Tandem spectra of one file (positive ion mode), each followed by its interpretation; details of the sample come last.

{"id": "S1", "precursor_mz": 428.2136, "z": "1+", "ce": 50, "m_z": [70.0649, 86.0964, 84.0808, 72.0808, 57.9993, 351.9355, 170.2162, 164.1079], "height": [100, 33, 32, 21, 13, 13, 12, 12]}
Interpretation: Low-mass fragments fit 86.0964 C5H12N+, 84.0808 C5H10N+, 72.0808 C4H10N+, 70.0649 C4H8N+. RT = 8.0 min

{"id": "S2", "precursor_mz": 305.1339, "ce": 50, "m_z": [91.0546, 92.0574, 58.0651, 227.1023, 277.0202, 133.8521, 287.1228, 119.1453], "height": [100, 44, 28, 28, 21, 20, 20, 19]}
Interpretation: Likely formula C12H20N2O7 ([M+H]+, ion C12H21N2O7+). A better scan would help confirm this. (p = 0.84). RT = 8.0 min.
Assigned peaks: m/z 58.0651 C3H8N+; m/z 91.0546 C7H7+; m/z 227.1023 C10H15N2O4+; m/z 287.1228 C12H19N2O6+
Candidates for C12H20N2O7 [M+H]+, with the chance of each: OCC(O)C(O)Cc1cncc(C(O)C(O)C(O)CO)n1: 0.21; Deoxyfructosazine, OCC(O)C(O)Cc1cnc(C(O)C(O)C(O)CO)cn1: 0.16; OCC(O)CC(O)c1cnc(C(O)C(O)C(O)CO)cn1: 0.04; CC(O)C(O)C(O)c1cnc(C(O)C(O)C(O)CO)cn1: 0.03; other: 0.56

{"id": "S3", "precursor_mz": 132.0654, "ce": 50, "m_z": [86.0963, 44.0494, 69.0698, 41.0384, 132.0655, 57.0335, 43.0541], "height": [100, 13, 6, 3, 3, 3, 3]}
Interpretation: Ion formula C5H10NO3+; adduct and structure open. Much of the strong signal is not assigned to this ion. The spectrum may be mixed. RT = 8.0 min

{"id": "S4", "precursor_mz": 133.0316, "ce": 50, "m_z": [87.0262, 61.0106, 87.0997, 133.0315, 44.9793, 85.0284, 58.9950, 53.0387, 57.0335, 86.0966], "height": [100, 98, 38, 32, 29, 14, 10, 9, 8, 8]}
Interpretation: Likely formula C5H8O2S ([M+H]+, ion C5H9O2S+). (p = 0.73). RT = 8.0 min.
Assigned peaks: m/z 44.9793 CHS+; m/z 53.0387 C4H5+; m/z 57.0335 C3H5O+; m/z 58.9950 C2H3S+; m/z 61.0106 C2H5S+; m/z 85.0284 C4H5O2+; m/z 87.0262 C4H7S+; m/z 133.0315 precursor
Candidates for C5H8O2S [M+H]+, with the chance of each: 3-methylsulfanyloxolan-2-one, CSC1CCOC1=O: 0.19; other: 0.81

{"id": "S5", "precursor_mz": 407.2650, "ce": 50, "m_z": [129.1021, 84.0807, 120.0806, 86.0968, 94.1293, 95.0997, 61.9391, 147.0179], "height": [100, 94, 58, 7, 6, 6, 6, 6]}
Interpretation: Tentatively Lys-Phe-Leu, CC(C)CC(NC(=O)C(Cc1ccccc1)NC(=O)C(N)CCCCN)C(=O)O or a related isomer (C21H34N4O4, [M+H]+). Class: Polypeptides. (p = 0.53). RT = 8.0 min.
Assigned peaks: m/z 84.0807 C5H10N+; m/z 86.0968 C5H12N+; m/z 120.0806 C8H10N+; m/z 129.1021 C6H13N2O+
Candidates for C21H34N4O4 [M+H]+, with the chance of each: Lys-Phe-Leu, CC(C)CC(NC(=O)C(Cc1ccccc1)NC(=O)C(N)CCCCN)C(=O)O: 0.08; Lys-Phe-Ile, CCC(C)C(NC(=O)C(Cc1ccccc1)NC(=O)C(N)CCCCN)C(=O)O: 0.05; other: 0.87

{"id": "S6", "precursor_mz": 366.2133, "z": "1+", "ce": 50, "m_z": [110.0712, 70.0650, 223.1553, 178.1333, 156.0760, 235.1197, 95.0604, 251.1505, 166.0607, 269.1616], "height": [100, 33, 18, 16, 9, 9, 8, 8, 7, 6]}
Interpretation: Tentatively CCC(C)C(NC(=O)C(Cc1cnc[nH]1)NC(=O)C1CCCN1)C(=O)O or a related isomer (C17H27N5O4, [M+H]+). (p = 0.51). RT = 8.0 min.
Assigned peaks: m/z 70.0650 C4H8N+; m/z 95.0604 C5H7N2+; m/z 110.0712 C5H8N3+; m/z 156.0760 C6H10N3O2+; m/z 166.0607 C7H8N3O2+; m/z 178.1333 C10H16N3+; m/z 223.1553 C11H19N4O+; m/z 251.1505 C12H19N4O2+
Candidates for C17H27N5O4 [M+H]+, with the chance of each: CC(C)CC(NC(=O)C(Cc1cnc[nH]1)NC(=O)C1CCCN1)C(=O)O: 0.29; CCC(C)C(NC(=O)C(Cc1cnc[nH]1)NC(=O)C1CCCN1)C(=O)O: 0.14; other: 0.57

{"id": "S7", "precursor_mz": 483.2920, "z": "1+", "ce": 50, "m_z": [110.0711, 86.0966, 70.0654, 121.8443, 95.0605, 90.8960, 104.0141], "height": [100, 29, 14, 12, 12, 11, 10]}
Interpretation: Ion formula C22H39N6O6+; adduct and structure open. Class: Polypeptides. A better scan would help confirm this. (p = 0.97). RT = 8.0 min.
Assigned peaks: m/z 70.0654 C4H8N+; m/z 86.0966 C5H12N+; m/z 95.0605 C5H7N2+; m/z 110.0711 C5H8N3+

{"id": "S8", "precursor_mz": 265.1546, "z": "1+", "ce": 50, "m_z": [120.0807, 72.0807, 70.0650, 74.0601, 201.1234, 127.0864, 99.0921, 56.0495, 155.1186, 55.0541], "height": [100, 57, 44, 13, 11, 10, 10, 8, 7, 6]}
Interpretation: Likely formula C14H20N2O3 ([M+H]+, ion C14H21N2O3+). Class: Carboxylic acids and derivatives. (p = 0.72). RT = 8.0 min.
Assigned peaks: m/z 55.0541 C4H7+; m/z 56.0495 C3H6N+; m/z 70.0650 C4H8N+; m/z 72.0807 C4H10N+; m/z 74.0601 C3H8NO+; m/z 99.0921 C5H11N2+; m/z 120.0807 C8H10N+; m/z 127.0864 C6H11N2O+; m/z 155.1186 C8H15N2O+; m/z 201.1234 C9H17N2O3+

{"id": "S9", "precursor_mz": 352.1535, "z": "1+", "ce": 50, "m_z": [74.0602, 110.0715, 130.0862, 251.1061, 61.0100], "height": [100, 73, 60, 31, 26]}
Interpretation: Likely formula C13H25N3O6S ([M+H]+, ion C13H26N3O6S+). A better scan would help confirm this. (p = 0.90). RT = 8.0 min.
Assigned peaks: m/z 61.0100 C2H5S+; m/z 74.0602 C3H8NO+; m/z 110.0715 C5H8N3+; m/z 130.0862 C6H12NO2+; m/z 251.1061 C9H19N2O4S+
Candidates for C13H25N3O6S [M+H]+, with the chance of each: Thr-Thr-Met, CSCCC(NC(=O)C(NC(=O)C(N)C(C)O)C(C)O)C(=O)O: 0.47; other: 0.53

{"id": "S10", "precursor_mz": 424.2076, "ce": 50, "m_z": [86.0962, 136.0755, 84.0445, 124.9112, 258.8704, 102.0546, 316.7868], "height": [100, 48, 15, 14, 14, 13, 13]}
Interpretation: Tentatively Ile-Glu-Tyr, CCC(C)C(N)C(=O)NC(CCC(=O)O)C(=O)NC(Cc1ccc(O)cc1)C(=O)O or a related isomer (C20H29N3O7, [M+H]+). Class: Polypeptides. (p = 0.52). RT = 8.0 min.
Assigned peaks: m/z 84.0445 C4H6NO+; m/z 86.0962 C5H12N+; m/z 102.0546 C4H8NO2+; m/z 136.0755 C8H10NO+
Candidates for C20H29N3O7 [M+H]+, with the chance of each: Ile-Glu-Tyr, CCC(C)C(N)C(=O)NC(CCC(=O)O)C(=O)NC(Cc1ccc(O)cc1)C(=O)O: 0.31; Leu-Glu-Tyr, CC(C)CC(N)C(=O)NC(CCC(=O)O)C(=O)NC(Cc1ccc(O)cc1)C(=O)O: 0.05; other: 0.64

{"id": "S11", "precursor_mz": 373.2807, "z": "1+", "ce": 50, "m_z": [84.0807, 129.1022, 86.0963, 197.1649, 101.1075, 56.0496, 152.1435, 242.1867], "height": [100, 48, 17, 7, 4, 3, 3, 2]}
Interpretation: Tentatively Leu-Lys-Leu, CC(C)CC(N)C(=O)NC(CCCCN)C(=O)NC(CC(C)C)C(=O)O or a related isomer (C18H36N4O4, [M+H]+). Class: Polypeptides. (p = 0.53). RT = 8.0 min.
Assigned peaks: m/z 84.0807 C5H10N+; m/z 86.0963 C5H12N+; m/z 101.1075 C5H13N2+; m/z 129.1022 C6H13N2O+; m/z 197.1649 C11H21N2O+

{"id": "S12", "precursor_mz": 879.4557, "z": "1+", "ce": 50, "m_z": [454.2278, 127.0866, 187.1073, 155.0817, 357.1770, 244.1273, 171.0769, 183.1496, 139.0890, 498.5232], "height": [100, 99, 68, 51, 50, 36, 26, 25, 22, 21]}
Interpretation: Ion formula probably C39H63N10O13+. (p = 0.68). RT = 8.0 min.
Assigned peaks: m/z 127.0866 C6H11N2O+; m/z 155.0817 C7H11N2O2+; m/z 171.0769 C7H11N2O3+; m/z 183.1496 C10H19N2O+; m/z 187.1073 C8H15N2O3+; m/z 244.1273 C8H16N6O3+•

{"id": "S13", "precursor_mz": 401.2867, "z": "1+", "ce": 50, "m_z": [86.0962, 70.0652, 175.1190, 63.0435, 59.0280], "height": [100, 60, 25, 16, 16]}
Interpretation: Likely leucylleucylarginine, CC(C)CC(N)C(=O)NC(CC(C)C)C(=O)NC(CCCN=C(N)N)C(=O)O or a close isomer (C18H36N6O4, [M+H]+). (p = 0.82). RT = 8.0 min.
Assigned peaks: m/z 63.0435 C2H7O2+; m/z 70.0652 C4H8N+; m/z 86.0962 C5H12N+; m/z 175.1190 C6H15N4O2+

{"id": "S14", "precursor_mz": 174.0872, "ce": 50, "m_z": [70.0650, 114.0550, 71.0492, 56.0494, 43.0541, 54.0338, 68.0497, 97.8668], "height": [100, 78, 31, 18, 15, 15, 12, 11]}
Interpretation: [M+H]+ of C6H11N3O3; best candidate, uncertain: 2-oxoarginine, N=C(N)NCCCC(=O)C(=O)O. Class: Carboxylic acids and derivatives. (p = 0.67). RT = 8.0 min.
Assigned peaks: m/z 43.0541 C3H7+; m/z 54.0338 C3H4N+; m/z 56.0494 C3H6N+; m/z 68.0497 C4H6N+; m/z 70.0650 C4H8N+; m/z 71.0492 C4H7O+; m/z 114.0550 C5H8NO2+
Candidates for C6H11N3O3 [M+H]+, with the chance of each: 2-oxoarginine, N=C(N)NCCCC(=O)C(=O)O: 0.67; other: 0.33

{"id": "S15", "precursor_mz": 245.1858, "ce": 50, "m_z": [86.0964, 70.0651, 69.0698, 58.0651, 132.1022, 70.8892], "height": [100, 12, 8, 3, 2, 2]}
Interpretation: Tentatively H-Leu-Ile-OH, CCC(C)C(NC(=O)C(N)CC(C)C)C(=O)O or a related isomer (C12H24N2O3, [M+H]+). Class: Carboxylic acids and derivatives. (p = 0.57). RT = 8.1 min.
Assigned peaks: m/z 69.0698 C5H9+; m/z 70.0651 C4H8N+; m/z 86.0964 C5H12N+

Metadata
Acquired on: Thermo Orbitrap Exploris 240
Run type: pooled QC
Run details: material: Bacterial cells
Title: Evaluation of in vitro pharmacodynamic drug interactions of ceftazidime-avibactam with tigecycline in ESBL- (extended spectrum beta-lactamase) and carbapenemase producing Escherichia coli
